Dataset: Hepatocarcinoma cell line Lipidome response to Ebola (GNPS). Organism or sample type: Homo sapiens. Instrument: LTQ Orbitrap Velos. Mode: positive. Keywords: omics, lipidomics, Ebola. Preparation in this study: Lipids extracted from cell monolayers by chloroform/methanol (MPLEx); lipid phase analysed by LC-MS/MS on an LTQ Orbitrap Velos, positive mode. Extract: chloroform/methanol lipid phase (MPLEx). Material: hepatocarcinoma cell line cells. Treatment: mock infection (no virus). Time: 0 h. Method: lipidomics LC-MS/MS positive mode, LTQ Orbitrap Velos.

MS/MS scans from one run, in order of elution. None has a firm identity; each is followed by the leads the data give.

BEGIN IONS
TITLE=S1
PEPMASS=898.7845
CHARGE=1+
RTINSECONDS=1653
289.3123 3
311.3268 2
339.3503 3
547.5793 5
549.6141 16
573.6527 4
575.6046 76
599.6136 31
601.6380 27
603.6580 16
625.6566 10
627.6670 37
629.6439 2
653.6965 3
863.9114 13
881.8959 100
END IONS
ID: The ion is C57H104NO6+. A better scan would help confirm this.

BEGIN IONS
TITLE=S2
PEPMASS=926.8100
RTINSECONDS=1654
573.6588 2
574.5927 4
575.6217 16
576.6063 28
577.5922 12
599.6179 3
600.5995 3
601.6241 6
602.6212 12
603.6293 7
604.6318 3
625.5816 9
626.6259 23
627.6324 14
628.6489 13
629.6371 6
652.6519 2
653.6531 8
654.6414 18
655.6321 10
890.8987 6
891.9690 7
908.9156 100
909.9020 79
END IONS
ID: Tentative composition C59H106NO6+. What was isolated is the M+2 isotope of that ion.

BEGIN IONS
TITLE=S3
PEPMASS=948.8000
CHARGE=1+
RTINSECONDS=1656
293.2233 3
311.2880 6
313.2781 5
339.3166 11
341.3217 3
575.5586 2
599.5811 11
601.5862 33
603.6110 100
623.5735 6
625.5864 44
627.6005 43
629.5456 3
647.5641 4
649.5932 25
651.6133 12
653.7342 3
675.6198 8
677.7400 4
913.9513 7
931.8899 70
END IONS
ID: Tentative composition C61H106NO6+.
